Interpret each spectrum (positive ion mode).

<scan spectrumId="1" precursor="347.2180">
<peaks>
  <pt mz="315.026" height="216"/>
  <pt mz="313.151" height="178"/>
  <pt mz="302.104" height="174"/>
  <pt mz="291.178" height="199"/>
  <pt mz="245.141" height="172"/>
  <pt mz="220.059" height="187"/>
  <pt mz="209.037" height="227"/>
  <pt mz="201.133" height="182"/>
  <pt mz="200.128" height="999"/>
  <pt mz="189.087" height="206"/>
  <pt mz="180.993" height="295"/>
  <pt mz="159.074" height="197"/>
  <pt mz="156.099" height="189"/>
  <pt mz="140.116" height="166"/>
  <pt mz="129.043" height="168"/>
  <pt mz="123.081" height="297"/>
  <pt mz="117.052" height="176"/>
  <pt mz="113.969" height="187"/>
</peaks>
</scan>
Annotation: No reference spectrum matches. No confident formula. Elutes at 218 s.

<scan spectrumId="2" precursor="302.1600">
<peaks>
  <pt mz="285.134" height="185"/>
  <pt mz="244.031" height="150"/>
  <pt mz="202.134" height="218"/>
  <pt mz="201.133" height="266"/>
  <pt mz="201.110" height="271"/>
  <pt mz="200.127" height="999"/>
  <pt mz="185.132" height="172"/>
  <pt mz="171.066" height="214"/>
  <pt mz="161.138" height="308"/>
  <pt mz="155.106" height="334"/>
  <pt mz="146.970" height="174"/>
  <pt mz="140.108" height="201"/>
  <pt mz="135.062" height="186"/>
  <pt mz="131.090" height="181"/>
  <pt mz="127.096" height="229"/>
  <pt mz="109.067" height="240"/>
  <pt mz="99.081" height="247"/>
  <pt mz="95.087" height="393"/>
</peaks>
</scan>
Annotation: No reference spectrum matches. No confident formula. Precursor loses NH3 to 285.134, C6H10O5 to 140.108, C8H13NO5 to 99.081. By mass alone: 140.108 C8H14NO+, 99.081 C6H11O+. Elutes at 219 s.

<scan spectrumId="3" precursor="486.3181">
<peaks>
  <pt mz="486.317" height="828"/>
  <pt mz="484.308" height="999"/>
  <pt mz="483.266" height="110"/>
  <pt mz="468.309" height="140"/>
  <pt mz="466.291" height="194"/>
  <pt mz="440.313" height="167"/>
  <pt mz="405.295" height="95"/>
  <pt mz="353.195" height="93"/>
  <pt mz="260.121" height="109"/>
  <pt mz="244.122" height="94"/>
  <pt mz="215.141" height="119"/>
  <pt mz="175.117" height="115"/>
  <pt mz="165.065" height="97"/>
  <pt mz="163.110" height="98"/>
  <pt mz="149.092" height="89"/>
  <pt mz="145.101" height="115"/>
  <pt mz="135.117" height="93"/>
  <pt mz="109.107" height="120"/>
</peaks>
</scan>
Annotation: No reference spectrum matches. No confident formula. Precursor loses H2O to 468.309, CH2O2 to 440.313. By mass alone: 145.101 C11H13+, 135.117 C10H15+. Elutes at 221 s.

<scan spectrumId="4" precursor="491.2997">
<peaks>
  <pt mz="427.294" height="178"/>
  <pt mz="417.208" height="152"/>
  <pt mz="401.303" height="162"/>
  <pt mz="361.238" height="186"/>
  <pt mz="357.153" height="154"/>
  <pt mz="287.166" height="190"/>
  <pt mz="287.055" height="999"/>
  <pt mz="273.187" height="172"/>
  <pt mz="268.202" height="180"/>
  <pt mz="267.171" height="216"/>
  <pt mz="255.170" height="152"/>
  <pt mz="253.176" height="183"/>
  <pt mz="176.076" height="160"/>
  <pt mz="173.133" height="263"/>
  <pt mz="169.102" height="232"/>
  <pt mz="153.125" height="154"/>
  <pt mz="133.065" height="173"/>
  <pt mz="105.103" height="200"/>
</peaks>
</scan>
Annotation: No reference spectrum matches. No confident formula. By mass alone: 173.133 C13H17+, 105.103 C4H13N2O+. Elutes at 224 s.

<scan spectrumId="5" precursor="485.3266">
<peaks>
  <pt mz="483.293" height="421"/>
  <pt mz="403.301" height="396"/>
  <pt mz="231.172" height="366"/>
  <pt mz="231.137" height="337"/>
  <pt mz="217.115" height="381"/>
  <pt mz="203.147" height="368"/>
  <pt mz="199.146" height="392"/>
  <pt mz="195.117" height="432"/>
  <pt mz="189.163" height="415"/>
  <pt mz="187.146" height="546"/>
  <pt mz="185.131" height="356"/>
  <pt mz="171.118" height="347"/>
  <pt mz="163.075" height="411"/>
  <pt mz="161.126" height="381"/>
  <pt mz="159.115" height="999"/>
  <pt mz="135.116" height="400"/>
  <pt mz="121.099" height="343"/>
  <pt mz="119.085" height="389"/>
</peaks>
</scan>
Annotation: Best ion formula, uncertain: C30H45O5+. Much of the strong signal is not assigned to this ion. Elutes at 226 s.

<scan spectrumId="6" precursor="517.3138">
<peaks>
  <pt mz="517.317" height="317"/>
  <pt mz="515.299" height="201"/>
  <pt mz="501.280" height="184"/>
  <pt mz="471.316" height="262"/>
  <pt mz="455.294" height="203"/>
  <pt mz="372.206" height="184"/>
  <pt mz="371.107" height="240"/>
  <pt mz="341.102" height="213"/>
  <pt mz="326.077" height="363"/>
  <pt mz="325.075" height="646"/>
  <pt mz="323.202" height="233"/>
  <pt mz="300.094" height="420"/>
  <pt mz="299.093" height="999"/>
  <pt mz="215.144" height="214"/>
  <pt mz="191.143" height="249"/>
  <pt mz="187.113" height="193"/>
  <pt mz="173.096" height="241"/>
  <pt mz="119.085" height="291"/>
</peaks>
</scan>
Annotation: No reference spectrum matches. No confident formula. By mass alone: 119.085 C9H11+. Elutes at 232 s.

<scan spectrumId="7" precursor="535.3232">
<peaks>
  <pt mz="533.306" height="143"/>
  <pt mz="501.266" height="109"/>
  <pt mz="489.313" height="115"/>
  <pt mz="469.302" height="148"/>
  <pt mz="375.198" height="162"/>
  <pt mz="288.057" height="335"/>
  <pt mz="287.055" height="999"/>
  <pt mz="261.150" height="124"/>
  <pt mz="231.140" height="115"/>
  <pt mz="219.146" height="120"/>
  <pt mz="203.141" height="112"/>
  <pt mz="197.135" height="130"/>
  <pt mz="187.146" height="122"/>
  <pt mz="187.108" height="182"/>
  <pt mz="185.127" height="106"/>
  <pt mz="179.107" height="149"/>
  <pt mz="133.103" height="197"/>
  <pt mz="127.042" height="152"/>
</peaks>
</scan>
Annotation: Best ion formula, uncertain: C30H47O8+. This scan alone may not settle the call. Elutes at 243 s.

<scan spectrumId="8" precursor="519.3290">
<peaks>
  <pt mz="519.331" height="999" label="C30H47O7+ (precursor)"/>
  <pt mz="517.371" height="185"/>
  <pt mz="516.371" height="173"/>
  <pt mz="483.313" height="194" label="C30H43O5+ (loss of 2 H2O)"/>
  <pt mz="474.326" height="335"/>
  <pt mz="473.321" height="786" label="C29H45O5+ (loss of CH2O2)"/>
  <pt mz="419.292" height="205" label="C29H39O2+"/>
  <pt mz="249.150" height="321" label="C15H21O3+"/>
  <pt mz="233.151" height="580" label="C15H21O2+"/>
  <pt mz="231.135" height="191"/>
  <pt mz="191.143" height="191" label="C13H19O+"/>
  <pt mz="189.129" height="175"/>
  <pt mz="187.149" height="316" label="C14H19+"/>
  <pt mz="185.134" height="283"/>
  <pt mz="175.148" height="259" label="C13H19+"/>
  <pt mz="173.132" height="356" label="C13H17+"/>
  <pt mz="145.101" height="261" label="C11H13+"/>
  <pt mz="119.086" height="185" label="C9H11+"/>
</peaks>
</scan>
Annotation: Best ion formula, uncertain: C30H47O7+. Confidence 0.60. Elutes at 245 s.

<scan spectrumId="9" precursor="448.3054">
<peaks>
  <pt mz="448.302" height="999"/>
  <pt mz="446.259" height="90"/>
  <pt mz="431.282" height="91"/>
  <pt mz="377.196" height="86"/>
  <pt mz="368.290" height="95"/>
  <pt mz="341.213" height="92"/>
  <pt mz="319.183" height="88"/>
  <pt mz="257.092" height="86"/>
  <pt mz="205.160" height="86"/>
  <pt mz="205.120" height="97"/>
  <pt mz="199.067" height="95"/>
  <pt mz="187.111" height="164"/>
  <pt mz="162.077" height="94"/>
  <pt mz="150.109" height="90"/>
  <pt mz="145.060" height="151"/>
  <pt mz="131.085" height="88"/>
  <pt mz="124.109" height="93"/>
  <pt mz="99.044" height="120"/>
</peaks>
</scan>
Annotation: Best ion formula, uncertain: C26H42NO5+. Elutes at 264 s.

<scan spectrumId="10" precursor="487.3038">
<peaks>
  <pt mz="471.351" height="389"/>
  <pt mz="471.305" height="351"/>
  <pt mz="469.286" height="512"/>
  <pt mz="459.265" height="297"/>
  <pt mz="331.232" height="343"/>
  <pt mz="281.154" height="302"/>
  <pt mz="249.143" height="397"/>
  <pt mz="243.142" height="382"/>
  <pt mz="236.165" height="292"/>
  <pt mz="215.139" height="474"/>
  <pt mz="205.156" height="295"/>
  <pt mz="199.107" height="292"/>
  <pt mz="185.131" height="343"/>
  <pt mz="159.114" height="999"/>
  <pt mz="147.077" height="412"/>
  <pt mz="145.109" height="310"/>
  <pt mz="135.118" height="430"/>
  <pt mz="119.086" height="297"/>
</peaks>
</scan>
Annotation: Best ion formula, uncertain: C29H43O6+. This scan alone may not settle the call. Much of the strong signal is not assigned to this ion. Elutes at 266 s.

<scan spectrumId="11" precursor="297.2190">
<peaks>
  <pt mz="268.012" height="68"/>
  <pt mz="267.085" height="135"/>
  <pt mz="257.255" height="82"/>
  <pt mz="256.319" height="89"/>
  <pt mz="240.109" height="88"/>
  <pt mz="228.035" height="62"/>
  <pt mz="222.098" height="93"/>
  <pt mz="217.147" height="65"/>
  <pt mz="204.122" height="72"/>
  <pt mz="196.156" height="206"/>
  <pt mz="195.150" height="999" label="C11H19N2O+"/>
  <pt mz="178.123" height="95" label="C11H16NO+"/>
  <pt mz="161.094" height="98"/>
  <pt mz="159.130" height="109"/>
  <pt mz="150.129" height="74" label="C10H16N+"/>
  <pt mz="110.058" height="60"/>
  <pt mz="107.088" height="77"/>
  <pt mz="97.986" height="85" label="C3NO3+"/>
</peaks>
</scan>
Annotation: Best ion formula, uncertain: C16H29N2O3+. This scan alone may not settle the call. Confidence 0.75. Elutes at 268 s.

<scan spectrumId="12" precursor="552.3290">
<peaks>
  <pt mz="552.326" height="179" label="C26H51NO9P+ (precursor)"/>
  <pt mz="534.323" height="73"/>
  <pt mz="511.233" height="74"/>
  <pt mz="493.198" height="98"/>
  <pt mz="487.267" height="107"/>
  <pt mz="298.132" height="89"/>
  <pt mz="272.129" height="137" label="C16H18NO3+"/>
  <pt mz="270.965" height="73"/>
  <pt mz="235.133" height="89" label="C14H19O3+"/>
  <pt mz="205.127" height="91"/>
  <pt mz="191.140" height="80"/>
  <pt mz="184.121" height="75"/>
  <pt mz="184.072" height="999" label="C5H15NO4P+"/>
  <pt mz="145.097" height="69"/>
  <pt mz="133.101" height="88" label="C10H13+"/>
  <pt mz="122.062" height="91"/>
  <pt mz="118.088" height="82"/>
  <pt mz="104.111" height="159"/>
</peaks>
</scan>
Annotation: Best ion formula, uncertain: C26H51NO9P+. Confidence 0.63. Elutes at 270 s.

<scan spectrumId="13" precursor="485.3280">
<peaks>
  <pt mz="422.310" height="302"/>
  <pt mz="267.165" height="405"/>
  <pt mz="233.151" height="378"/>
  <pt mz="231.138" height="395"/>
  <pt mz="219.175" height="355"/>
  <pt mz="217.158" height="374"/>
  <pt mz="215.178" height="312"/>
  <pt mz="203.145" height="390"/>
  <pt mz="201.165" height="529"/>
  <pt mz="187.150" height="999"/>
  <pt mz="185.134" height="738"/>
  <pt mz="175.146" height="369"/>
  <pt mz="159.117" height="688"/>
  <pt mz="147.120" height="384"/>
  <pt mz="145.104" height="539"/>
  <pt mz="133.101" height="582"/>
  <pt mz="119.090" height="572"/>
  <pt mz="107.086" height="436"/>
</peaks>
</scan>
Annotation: Best ion formula, uncertain: C30H45O5+. Elutes at 280 s.

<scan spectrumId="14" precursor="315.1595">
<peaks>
  <pt mz="307.124" height="121"/>
  <pt mz="256.159" height="96"/>
  <pt mz="228.144" height="86"/>
  <pt mz="227.144" height="156" label="C16H19O+ (loss of C3H4O3)"/>
  <pt mz="225.104" height="115"/>
  <pt mz="213.081" height="138"/>
  <pt mz="203.118" height="95"/>
  <pt mz="200.091" height="109"/>
  <pt mz="199.074" height="116" label="C13H11O2+"/>
  <pt mz="187.075" height="999" label="C12H11O2+"/>
  <pt mz="186.080" height="101"/>
  <pt mz="179.091" height="101"/>
  <pt mz="173.044" height="96"/>
  <pt mz="171.081" height="102" label="C12H11O+"/>
  <pt mz="161.060" height="86" label="C10H9O2+"/>
  <pt mz="157.071" height="123"/>
  <pt mz="145.097" height="101"/>
  <pt mz="120.087" height="102"/>
</peaks>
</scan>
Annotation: C19H23O4+; most likely C19H22O4 as [M+H]+. No structure assigned. Confidence 0.76. Elutes at 281 s.
Chance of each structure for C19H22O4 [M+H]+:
- CC(=O)c1ccc2c(c1)C(=O)CC1C(C)(C(=O)O)CCCC21C: 0.18
- something else: 0.82

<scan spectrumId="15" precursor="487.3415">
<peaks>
  <pt mz="405.317" height="525" label="C29H41O+ (loss of CH6O4)"/>
  <pt mz="339.235" height="313"/>
  <pt mz="249.145" height="455"/>
  <pt mz="219.176" height="370"/>
  <pt mz="213.163" height="491" label="C16H21+"/>
  <pt mz="205.164" height="358"/>
  <pt mz="203.143" height="881" label="C14H19O+"/>
  <pt mz="201.164" height="883" label="C15H21+"/>
  <pt mz="199.149" height="839" label="C15H19+"/>
  <pt mz="187.150" height="999"/>
  <pt mz="185.133" height="761" label="C14H17+"/>
  <pt mz="175.150" height="614"/>
  <pt mz="161.135" height="354"/>
  <pt mz="145.100" height="654" label="C11H13+"/>
  <pt mz="135.118" height="321"/>
  <pt mz="119.087" height="650" label="C9H11+"/>
  <pt mz="107.087" height="444"/>
  <pt mz="95.084" height="449"/>
</peaks>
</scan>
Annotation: C30H47O5+; most likely C30H46O5 as [M+H]+. No structure assigned. Confidence 1.00. Elutes at 285 s.
Chance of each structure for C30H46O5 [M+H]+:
- Quillaic acid, CC1(C)CCC2(C(=O)O)C(O)CC3(C)C(=CCC4C5(C)CCC(O)C(C)(C=O)C5CCC43C)C2C1: 0.30
- CC1(C)CC2C3=CCC4C5(C)CCC(O)C(C)(C)C5C(O)CC4(C)C3(C)CC(O)C23CC1OC3=O: 0.08
- something else: 0.62

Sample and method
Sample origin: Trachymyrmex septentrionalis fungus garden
Acquired on: maXis
Material: fungus garden
Extract: DCM:MeOH 2:1
Method: C18 UHPLC, maXis Q-TOF ESI
Title: 20180213 NSF FGA metadata MassIVE
Repository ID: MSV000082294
